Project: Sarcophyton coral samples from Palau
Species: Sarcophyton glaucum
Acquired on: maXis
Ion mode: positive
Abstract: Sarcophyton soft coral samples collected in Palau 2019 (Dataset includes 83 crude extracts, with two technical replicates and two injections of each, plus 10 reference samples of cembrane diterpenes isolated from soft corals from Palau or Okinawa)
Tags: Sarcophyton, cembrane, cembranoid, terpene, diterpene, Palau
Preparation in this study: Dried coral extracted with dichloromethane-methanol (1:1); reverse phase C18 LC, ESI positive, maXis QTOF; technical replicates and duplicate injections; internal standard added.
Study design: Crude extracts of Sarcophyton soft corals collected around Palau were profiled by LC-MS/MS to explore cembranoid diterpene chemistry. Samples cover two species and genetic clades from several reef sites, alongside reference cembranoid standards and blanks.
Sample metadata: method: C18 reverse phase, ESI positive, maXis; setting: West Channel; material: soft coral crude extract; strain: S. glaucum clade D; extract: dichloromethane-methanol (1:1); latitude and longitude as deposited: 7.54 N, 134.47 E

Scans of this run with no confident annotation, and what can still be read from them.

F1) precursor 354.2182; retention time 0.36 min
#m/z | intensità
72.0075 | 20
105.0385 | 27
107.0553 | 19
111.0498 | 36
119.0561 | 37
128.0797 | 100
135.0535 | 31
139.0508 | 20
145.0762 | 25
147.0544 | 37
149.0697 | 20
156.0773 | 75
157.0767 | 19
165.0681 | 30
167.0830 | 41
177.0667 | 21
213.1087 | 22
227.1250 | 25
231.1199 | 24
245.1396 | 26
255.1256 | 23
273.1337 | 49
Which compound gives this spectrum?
Low-mass fragments fit 145.0762 C9H9N2+, 139.0508 C6H7N2O2+, 72.0075 C2H2NO2+. No formula scored well. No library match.

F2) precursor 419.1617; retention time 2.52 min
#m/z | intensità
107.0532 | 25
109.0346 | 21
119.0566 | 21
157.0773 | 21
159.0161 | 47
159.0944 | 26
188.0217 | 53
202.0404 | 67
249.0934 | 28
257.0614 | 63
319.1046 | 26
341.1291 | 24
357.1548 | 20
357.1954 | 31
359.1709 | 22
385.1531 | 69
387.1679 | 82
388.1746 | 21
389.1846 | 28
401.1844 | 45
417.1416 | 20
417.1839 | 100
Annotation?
No formula scored well. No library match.

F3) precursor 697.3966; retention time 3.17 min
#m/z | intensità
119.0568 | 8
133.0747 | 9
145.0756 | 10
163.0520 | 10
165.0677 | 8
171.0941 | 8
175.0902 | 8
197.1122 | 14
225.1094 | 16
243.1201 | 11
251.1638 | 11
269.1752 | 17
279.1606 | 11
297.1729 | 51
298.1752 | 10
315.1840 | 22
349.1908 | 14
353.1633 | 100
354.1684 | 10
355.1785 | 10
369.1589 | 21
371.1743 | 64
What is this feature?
Low-mass fragments fit 145.0756 C9H9N2+. No formula scored well. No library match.
